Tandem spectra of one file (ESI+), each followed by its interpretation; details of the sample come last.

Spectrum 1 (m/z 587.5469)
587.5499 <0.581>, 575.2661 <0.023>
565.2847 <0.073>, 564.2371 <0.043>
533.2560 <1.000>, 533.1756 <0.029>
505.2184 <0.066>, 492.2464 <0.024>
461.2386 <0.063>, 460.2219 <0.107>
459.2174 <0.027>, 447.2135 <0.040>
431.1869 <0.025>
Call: Best ion formula, uncertain: C36H72N2NaO2+. This ion alone may not settle the call. Some main peaks are unassigned, so the spectrum may be mixed. Retention time: 535 s.

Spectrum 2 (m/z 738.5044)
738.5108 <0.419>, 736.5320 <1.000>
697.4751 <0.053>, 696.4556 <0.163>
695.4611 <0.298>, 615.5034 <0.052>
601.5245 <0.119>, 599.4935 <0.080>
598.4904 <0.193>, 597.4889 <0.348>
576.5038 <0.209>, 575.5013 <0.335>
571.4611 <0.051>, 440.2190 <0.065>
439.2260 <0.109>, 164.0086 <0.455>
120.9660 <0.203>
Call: Best ion formula, uncertain: C39H74NNaO8P+. Retention time: 595 s.

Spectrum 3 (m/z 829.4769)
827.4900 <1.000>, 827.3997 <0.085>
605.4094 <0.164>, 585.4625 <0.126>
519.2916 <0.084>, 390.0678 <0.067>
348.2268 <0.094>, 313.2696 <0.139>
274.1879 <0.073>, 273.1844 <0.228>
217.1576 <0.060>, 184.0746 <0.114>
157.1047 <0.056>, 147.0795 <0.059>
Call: Best ion formula, uncertain: C41H75NaO13P+. This scan alone may not settle the call. Some main peaks are unassigned, so the spectrum may be mixed. Retention time: 492 s.

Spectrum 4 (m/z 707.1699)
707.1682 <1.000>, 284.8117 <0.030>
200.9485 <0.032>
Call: Likely siloxane background ion. This scan alone may not settle the call. Confidence 0.93. Retention time: 601 s.

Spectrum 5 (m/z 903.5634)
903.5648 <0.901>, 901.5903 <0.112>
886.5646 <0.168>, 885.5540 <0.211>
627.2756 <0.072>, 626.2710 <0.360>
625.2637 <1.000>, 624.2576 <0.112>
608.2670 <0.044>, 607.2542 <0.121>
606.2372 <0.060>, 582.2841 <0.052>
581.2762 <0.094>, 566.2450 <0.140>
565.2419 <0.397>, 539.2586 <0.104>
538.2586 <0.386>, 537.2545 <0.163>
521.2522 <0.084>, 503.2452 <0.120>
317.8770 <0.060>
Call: Best ion formula, uncertain: C55H75N4O7+. The call may need more than this one scan. Confidence 0.53. Retention time: 664 s.
Peak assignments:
  903.5648 = C55H75N4O7+ (precursor)
  885.5540 = C55H73N4O6+ loss of H2O
  626.2710 = C35H38N4O7+•
  625.2637 = C35H37N4O7+
  624.2576 = C35H36N4O7+•
  607.2542 = C35H35N4O6+
  582.2841 = C36H40NO6+
  581.2762 = C34H37N4O5+
  565.2419 = C33H33N4O5+
  539.2586 = C38H35O3+
  538.2586 = C34H36NO5+
  537.2545 = C30H37N2O7+

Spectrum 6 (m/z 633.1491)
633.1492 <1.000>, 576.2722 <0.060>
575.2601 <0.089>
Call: Likely siloxane background ion. This scan alone may not settle the call. Confidence 0.93. Retention time: 571 s.

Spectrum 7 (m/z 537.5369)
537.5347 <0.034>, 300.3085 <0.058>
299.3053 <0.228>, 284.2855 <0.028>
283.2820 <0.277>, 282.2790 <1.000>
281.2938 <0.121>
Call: Tentatively N-[2-(hexadecanoylamino)ethyl]hexadecanamide, CCCCCCCCCCCCCCCC(=O)NCCNC(=O)CCCCCCCCCCCCCCC or a related isomer (C34H68N2O2, [M+H]+). Confidence 0.68. Retention time: 719 s.
Chance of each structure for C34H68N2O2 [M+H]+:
  N-[2-(hexadecanoylamino)ethyl]hexadecanamide, CCCCCCCCCCCCCCCC(=O)NCCNC(=O)CCCCCCCCCCCCCCC, p=0.68
  something else, p=0.32
Peak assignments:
  537.5347 = C34H69N2O2+ (precursor)
  299.3053 = C18H39N2O+
  282.2790 = C18H36NO+
  281.2938 = C18H37N2+

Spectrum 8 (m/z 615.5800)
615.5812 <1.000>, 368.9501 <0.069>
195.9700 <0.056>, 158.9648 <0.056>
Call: Likely inorganic or metal-containing ion. Confidence 0.80. Retention time: 713 s.

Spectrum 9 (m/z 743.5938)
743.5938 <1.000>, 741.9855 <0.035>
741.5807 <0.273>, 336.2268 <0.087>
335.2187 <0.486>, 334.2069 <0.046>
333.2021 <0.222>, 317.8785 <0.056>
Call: Best ion formula, uncertain: C48H80NaO4+. Confidence 0.53. Retention time: 715 s.
Peak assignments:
  743.5938 = C48H80NaO4+ (precursor)
  333.2021 = C18H30NaO4+

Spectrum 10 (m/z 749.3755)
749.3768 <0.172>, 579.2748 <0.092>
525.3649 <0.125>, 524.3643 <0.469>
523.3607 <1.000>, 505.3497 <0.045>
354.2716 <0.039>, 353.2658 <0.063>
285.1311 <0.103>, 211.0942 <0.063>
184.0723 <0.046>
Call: A weak lead: SQDG 25:1;O2, C34H62O14S, [M+Na]+. This ion alone may not settle the call. Confidence 0.72. Retention time: 447 s.
Peak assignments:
  749.3768 = C34H62NaO14S+ (precursor)
  579.2748 = C25H48NaO11S+
  505.3497 = C28H50NaO6+

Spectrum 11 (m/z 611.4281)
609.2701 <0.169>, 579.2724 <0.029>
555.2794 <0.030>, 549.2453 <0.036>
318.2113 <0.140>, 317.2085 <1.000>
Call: Best ion formula, uncertain: C36H60NaO6+. Confidence 0.72. Retention time: 433 s.

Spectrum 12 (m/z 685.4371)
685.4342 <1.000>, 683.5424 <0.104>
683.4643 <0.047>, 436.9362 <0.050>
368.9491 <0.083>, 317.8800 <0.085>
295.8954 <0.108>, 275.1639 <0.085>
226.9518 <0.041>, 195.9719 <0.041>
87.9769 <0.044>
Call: Composition C42H63NaO4P+; not identified further. This ion alone may not settle the call. Retention time: 703 s.

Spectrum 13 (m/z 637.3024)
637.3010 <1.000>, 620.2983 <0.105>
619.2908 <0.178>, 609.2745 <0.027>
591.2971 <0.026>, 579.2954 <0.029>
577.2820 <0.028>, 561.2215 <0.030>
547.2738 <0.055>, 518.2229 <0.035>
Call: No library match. Formula candidates: C36H44F2N2O4P+, score 0.87; C36H46ClN2O6+, score 0.11. Top candidate: [M+H]+ of C36H43F2N2O4P. Neutral losses: H2O to 619.2908, CH2O2 to 591.2971, C2H4O2 to 577.2820. Retention time: 535 s.

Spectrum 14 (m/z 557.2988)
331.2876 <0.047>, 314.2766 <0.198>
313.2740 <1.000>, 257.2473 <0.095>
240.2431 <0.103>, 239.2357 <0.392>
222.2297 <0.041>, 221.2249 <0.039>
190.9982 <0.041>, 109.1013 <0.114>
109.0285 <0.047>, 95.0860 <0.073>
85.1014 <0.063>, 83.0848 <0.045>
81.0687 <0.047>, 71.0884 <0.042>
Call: A weak lead: SQMG 16:0, C25H48O11S, [M+H]+. Confidence 0.65. Retention time: 414 s.
Peak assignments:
  313.2740 = C19H37O3+
  257.2473 = C16H33O2+
  239.2357 = C16H31O+
  109.1013 = C8H13+
  109.0285 = C6H5O2+
  95.0860 = C7H11+
  85.1014 = C6H13+
  83.0848 = C6H11+
  81.0687 = C6H9+

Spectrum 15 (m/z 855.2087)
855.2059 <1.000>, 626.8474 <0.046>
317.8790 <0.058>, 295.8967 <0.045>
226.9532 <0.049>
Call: Likely siloxane background ion. This scan alone may not settle the call. Confidence 0.92. Retention time: 656 s.

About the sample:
Source given for the study: food metagenome
Acquired on: maXis
Method: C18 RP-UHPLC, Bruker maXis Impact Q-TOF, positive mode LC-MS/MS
Material: food and beverage
Extract: ethanol
Data set: Global Foodomics dataset 3500
Keywords: food
MassIVE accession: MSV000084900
